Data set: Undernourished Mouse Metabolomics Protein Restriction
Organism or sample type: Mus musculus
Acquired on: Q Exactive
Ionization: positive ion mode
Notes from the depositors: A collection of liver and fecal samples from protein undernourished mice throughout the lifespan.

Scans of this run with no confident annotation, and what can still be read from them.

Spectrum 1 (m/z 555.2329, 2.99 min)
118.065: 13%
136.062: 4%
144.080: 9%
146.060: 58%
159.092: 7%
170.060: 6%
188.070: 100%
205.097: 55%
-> By mass alone: 144.080 C10H10N+, 118.065 C8H8N+.

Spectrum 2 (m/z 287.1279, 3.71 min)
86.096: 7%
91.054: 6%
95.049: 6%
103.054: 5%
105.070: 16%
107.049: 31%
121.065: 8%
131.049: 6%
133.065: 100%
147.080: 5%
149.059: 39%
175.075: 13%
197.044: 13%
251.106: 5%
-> Ion C17H19O4+, likely [M+H]+ of C17H18O4; structure open. (p = 0.82).
Chance of each structure for C17H18O4 [M+H]+: 1-[2-(2-hydroxy-3-phenoxypropoxy)phenyl]ethanone, CC(=O)c1ccccc1OCC(O)COc1ccccc1: 0.20 | not listed: 0.80
Peak formulas, by exact mass: 251.106 = C17H15O2+ (2 H2O lost) | 175.075 = C11H11O2+ | 149.059 = C9H9O2+ | 147.080 = C10H11O+ | 133.065 = C9H9O+ | 131.049 = C9H7O+ | 121.065 = C8H9O+ | 107.049 = C7H7O+ | 105.070 = C8H9+ | 103.054 = C8H7+ | 95.049 = C6H7O+ | 91.054 = C7H7+

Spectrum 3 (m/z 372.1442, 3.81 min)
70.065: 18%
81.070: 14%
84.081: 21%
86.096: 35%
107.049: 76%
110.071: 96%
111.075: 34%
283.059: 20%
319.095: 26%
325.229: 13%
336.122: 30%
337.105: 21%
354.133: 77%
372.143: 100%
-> Ion C20H22NO6+, likely [M+H]+ of C20H21NO6; structure open. (p = 0.70).
Chance of each structure for C20H21NO6 [M+H]+: O=C1c2c(cc(O)c(C3CCCCN3)c2O)OC(c2ccc(O)cc2)C1O (in silico): 0.18 | not listed: 0.82
Peak formulas, by exact mass: 372.143 = C20H22NO6+ precursor | 354.133 = C20H20NO5+ (H2O lost) | 337.105 = C20H17O5+ (H2O + NH3 lost) | 336.122 = C20H18NO4+ (2 H2O lost) | 319.095 = C20H15O4+ (2 H2O + NH3 lost) | 283.059 = C16H11O5+ (C4H11NO lost) | 107.049 = C7H7O+ | 86.096 = C5H12N+ | 84.081 = C5H10N+ | 81.070 = C6H9+ | 70.065 = C4H8N+

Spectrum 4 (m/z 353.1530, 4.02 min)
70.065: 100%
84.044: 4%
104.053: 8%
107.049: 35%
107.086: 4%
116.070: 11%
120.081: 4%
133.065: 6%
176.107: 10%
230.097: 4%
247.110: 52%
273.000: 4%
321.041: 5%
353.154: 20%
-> Ranked ion formulas (unconfirmed): C17H25N2O4S+ 0.41. By mass alone: 116.070 C5H10NO2+, 107.049 C7H7O+, 70.065 C4H8N+.

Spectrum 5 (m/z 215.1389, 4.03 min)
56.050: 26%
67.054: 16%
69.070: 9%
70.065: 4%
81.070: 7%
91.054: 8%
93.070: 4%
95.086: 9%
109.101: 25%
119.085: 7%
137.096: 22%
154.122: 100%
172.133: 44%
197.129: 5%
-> Likely Dethiobiotin, CC1NC(=O)NC1CCCCCC(=O)O (C10H18N2O3, [M+H]+). (p = 0.77).
Chance of each structure for C10H18N2O3 [M+H]+: Dethiobiotin, CC1NC(=O)NC1CCCCCC(=O)O: 0.77 | not listed: 0.23
Peak formulas, by exact mass: 197.129 = C10H17N2O2+ (H2O lost) | 172.133 = C9H18NO2+ (HNCO lost) | 154.122 = C9H16NO+ (CH3NO2 lost) | 137.096 = C9H13O+ (CH6N2O2 lost) | 119.085 = C9H11+ (CH8N2O3 lost) | 109.101 = C8H13+ | 95.086 = C7H11+ | 93.070 = C7H9+ | 91.054 = C7H7+ | 81.070 = C6H9+ | 70.065 = C4H8N+ | 69.070 = C5H9+ | 67.054 = C5H7+ | 56.050 = C3H6N+

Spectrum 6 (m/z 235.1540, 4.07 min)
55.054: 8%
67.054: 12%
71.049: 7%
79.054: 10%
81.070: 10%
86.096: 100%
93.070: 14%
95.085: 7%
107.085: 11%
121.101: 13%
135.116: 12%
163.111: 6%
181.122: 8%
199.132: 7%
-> By mass alone: 86.096 C5H12N+, 71.049 C4H7O+, 55.054 C4H7+.

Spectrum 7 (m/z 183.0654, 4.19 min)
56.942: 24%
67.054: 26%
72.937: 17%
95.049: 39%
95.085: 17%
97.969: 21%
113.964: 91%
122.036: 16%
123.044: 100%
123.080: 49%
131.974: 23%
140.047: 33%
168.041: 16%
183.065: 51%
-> Tentatively Syringaldehyde, COc1cc(C=O)cc(OC)c1O or a related isomer (C9H10O4, [M+H]+). (p = 0.53).
Chance of each structure for C9H10O4 [M+H]+: Syringaldehyde, COc1cc(C=O)cc(OC)c1O: 0.18 | not listed: 0.82
Peak formulas, by exact mass: 183.065 = C9H11O4+ precursor | 168.041 = C8H8O4+• | 140.047 = C7H8O3+• | 123.044 = C7H7O2+ (C2H4O2 lost) | 122.036 = C7H6O2+• | 95.085 = C7H11+ (C2O4 lost) | 95.049 = C6H7O+ (C3H4O3 lost) | 67.054 = C5H7+

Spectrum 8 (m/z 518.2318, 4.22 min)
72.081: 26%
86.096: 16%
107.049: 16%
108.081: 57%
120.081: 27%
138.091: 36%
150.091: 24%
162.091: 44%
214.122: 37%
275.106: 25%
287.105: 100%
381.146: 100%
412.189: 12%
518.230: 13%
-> Ranked ion formulas (unconfirmed): C34H32NO4+ 0.52. Under C34H32NO4+: main product ions: 412.189 C27H26NO3+, 381.146 C26H21O3+, 287.105 C20H15O2+, 275.106 C19H15O2+, 214.122 C14H16NO+, 162.091 C10H12NO+, 150.091 C9H12NO+, 138.091 C8H12NO+, 120.081 C8H10N+, 108.081 C7H10N+, 107.049 C7H7O+, 86.096 C5H12N+, 72.081 C4H10N+.

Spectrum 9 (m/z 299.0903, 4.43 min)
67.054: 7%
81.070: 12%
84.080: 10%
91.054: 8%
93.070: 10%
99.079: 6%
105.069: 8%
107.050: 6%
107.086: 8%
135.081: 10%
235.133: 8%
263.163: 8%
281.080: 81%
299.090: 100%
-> Precursor loses H2O to 281.080. By mass alone: 135.081 C9H11O+, 107.086 C8H11+, 107.050 C7H7O+, 105.069 C8H9+, 93.070 C7H9+, 91.054 C7H7+, 84.080 C5H10N+, 81.070 C6H9+, 67.054 C5H7+.

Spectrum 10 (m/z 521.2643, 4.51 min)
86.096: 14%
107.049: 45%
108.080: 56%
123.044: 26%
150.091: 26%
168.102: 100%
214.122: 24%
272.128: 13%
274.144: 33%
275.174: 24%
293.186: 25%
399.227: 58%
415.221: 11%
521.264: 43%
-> Tentative composition C30H37N2O6+. (p = 0.53).
Peak formulas, by exact mass: 521.264 = C30H37N2O6+ precursor | 415.221 = C23H31N2O5+ | 399.227 = C23H31N2O4+ | 293.186 = C16H25N2O3+ | 274.144 = C16H20NO3+ | 272.128 = C16H18NO3+ | 214.122 = C14H16NO+ | 168.102 = C9H14NO2+ | 150.091 = C9H12NO+ | 123.044 = C7H7O2+ | 108.080 = C7H10N+ | 107.049 = C7H7O+ | 86.096 = C5H12N+

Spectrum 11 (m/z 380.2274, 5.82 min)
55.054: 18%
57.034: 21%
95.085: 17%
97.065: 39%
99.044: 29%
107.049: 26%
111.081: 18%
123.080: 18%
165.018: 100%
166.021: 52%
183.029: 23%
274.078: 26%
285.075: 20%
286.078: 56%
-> Tentative composition C17H34NO8+. (p = 0.69).
Peak formulas, by exact mass: 183.029 = C8H7O5+ | 165.018 = C8H5O4+ | 123.080 = C8H11O+ | 111.081 = C7H11O+ | 107.049 = C7H7O+ | 99.044 = C5H7O2+ | 97.065 = C6H9O+ | 95.085 = C7H11+ | 57.034 = C3H5O+ | 55.054 = C4H7+

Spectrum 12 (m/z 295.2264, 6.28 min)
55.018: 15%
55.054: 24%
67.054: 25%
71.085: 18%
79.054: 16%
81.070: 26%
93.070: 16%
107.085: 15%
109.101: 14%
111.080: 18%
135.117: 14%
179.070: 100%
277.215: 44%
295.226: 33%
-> The ion is C18H31O3+. (p = 1.00).
Peak formulas, by exact mass: 295.226 = C18H31O3+ precursor | 277.215 = C18H29O2+ (H2O lost) | 135.117 = C10H15+ | 111.080 = C7H11O+ | 109.101 = C8H13+ | 107.085 = C8H11+ | 93.070 = C7H9+ | 81.070 = C6H9+ | 79.054 = C6H7+ | 71.085 = C5H11+ | 67.054 = C5H7+ | 55.054 = C4H7+ | 55.018 = C3H3O+

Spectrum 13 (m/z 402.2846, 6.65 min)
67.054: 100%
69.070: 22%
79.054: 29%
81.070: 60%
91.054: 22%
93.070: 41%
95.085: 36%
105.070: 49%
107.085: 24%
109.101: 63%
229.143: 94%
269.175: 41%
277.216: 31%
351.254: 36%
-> Ion C21H40NO6+, likely [M+NH4]+ of C21H36O6; structure open. (p = 0.82).
Peak formulas, by exact mass: 277.216 = C18H29O2+ | 269.175 = C15H25O4+ | 229.143 = C12H21O4+ | 109.101 = C8H13+ | 107.085 = C8H11+ | 105.070 = C8H9+ | 95.085 = C7H11+ | 93.070 = C7H9+ | 91.054 = C7H7+ | 81.070 = C6H9+ | 79.054 = C6H7+ | 69.070 = C5H9+ | 67.054 = C5H7+

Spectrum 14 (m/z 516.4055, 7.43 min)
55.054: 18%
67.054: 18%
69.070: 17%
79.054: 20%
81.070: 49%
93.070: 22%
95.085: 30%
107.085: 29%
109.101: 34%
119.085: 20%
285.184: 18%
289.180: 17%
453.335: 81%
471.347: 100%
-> Tentative composition C32H54NO4+. (p = 0.62).
Peak formulas, by exact mass: 471.347 = C30H47O4+ (C2H7N lost) | 453.335 = C30H45O3+ (C2H9NO lost) | 289.180 = C18H25O3+ | 285.184 = C19H25O2+ | 119.085 = C9H11+ | 109.101 = C8H13+ | 107.085 = C8H11+ | 95.085 = C7H11+ | 93.070 = C7H9+ | 81.070 = C6H9+ | 79.054 = C6H7+ | 69.070 = C5H9+ | 67.054 = C5H7+ | 55.054 = C4H7+

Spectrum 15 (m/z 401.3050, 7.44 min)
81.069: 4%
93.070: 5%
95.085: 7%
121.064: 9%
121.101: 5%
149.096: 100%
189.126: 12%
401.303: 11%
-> Ion C26H41O3+, likely [M+H]+ of C26H40O3; structure open. (p = 0.81).
Chance of each structure for C26H40O3 [M+H]+: CC(=CCCC1(C)CCc2c(C)cc(C)c(C)c2O1)CCCC(C)CCC(=O)O (in silico): 0.10 | not listed: 0.90
Peak formulas, by exact mass: 401.303 = C26H41O3+ precursor | 189.126 = C13H17O+ | 149.096 = C10H13O+ | 121.101 = C9H13+ | 121.064 = C8H9O+ | 95.085 = C7H11+ | 93.070 = C7H9+ | 81.069 = C6H9+

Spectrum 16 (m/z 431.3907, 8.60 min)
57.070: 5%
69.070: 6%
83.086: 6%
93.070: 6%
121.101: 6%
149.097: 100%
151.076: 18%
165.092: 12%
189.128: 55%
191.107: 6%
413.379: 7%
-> Tentatively alpha-Tocopherol, Cc1c(C)c2c(c(C)c1O)CCC(C)(CCCC(C)CCCC(C)CCCC(C)C)O2 or a related isomer (C29H50O2, [M+H]+). Likely class: Prenol lipids. (p = 0.59).
Chance of each structure for C29H50O2 [M+H]+: alpha-Tocopherol, Cc1c(C)c2c(c(C)c1O)CCC(C)(CCCC(C)CCCC(C)CCCC(C)C)O2: 0.06 | Cc1cc(C)c2c(c1C)OC(C)(CCCC(C)CCCC(C)CCCC(C)C)C(O)C2: 0.06 | Cc1cc(C)c2c(c1C)OC(C)(CCCC(C)CCCC(C)CCCC(C)CO)CC2 (in silico): 0.06 | Cc1c(C)c2c(c(C)c1O)CC(C)(CCCC(C)CCCC(C)CCCC(C)C)OC2: 0.04 | not listed: 0.78
Peak formulas, by exact mass: 413.379 = C29H49O+ (H2O lost) | 189.128 = C13H17O+ | 165.092 = C10H13O2+ | 151.076 = C9H11O2+ | 149.097 = C10H13O+ | 121.101 = C9H13+ | 93.070 = C7H9+ | 83.086 = C6H11+ | 69.070 = C5H9+ | 57.070 = C4H9+

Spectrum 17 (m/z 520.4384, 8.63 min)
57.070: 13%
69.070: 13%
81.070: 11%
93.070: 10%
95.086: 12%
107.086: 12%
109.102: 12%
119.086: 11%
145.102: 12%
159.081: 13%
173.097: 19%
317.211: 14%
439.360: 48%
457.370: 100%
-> Ion C32H58NO4+, likely [M+NH4]+ of C32H54O4; structure open.

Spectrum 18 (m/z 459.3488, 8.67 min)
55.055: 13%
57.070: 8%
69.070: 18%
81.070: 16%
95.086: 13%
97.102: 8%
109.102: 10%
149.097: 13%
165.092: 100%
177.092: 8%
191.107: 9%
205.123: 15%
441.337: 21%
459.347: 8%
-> Ion C29H47O4+, likely [M+H]+ of C29H46O4; structure open. Likely class: Prenol lipids. (p = 0.72).
Chance of each structure for C29H46O4 [M+H]+: CC(=CCCC(C)CCCC(C)CCCC1(C)CCc2c(C)c(O)c(C)c(C)c2O1)C(=O)O (in silico): 0.14 | Cc1c(C)c2c(c(C=O)c1O)CCC(C)(C(=O)CCC(C)CCCC(C)CCCC(C)C)O2: 0.10 | not listed: 0.76
Peak formulas, by exact mass: 459.347 = C29H47O4+ precursor | 441.337 = C29H45O3+ (H2O lost) | 205.123 = C13H17O2+ | 191.107 = C12H15O2+ | 177.092 = C11H13O2+ | 165.092 = C10H13O2+ | 149.097 = C10H13O+ | 109.102 = C8H13+ | 97.102 = C7H13+ | 95.086 = C7H11+ | 81.070 = C6H9+ | 69.070 = C5H9+ | 57.070 = C4H9+ | 55.055 = C4H7+

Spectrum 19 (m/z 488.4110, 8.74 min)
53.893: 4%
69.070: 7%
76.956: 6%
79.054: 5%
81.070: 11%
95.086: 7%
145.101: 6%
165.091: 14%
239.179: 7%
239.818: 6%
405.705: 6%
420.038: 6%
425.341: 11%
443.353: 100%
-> Tentative composition C31H54NO3+. (p = 0.75).
Chance of each structure for C31H50O3 [M+NH4]+: CCCCCCCCCCCC(=O)OC1CCC2(C)C(=CCC3C4CCC(=O)C4(C)CCC32)C1: 0.14 | not listed: 0.86
Peak formulas, by exact mass: 443.353 = C29H47O3+ (C2H7N lost) | 425.341 = C29H45O2+ (C2H9NO lost) | 239.179 = C18H23+ | 165.091 = C10H13O2+ | 145.101 = C11H13+ | 95.086 = C7H11+ | 81.070 = C6H9+ | 79.054 = C6H7+ | 69.070 = C5H9+
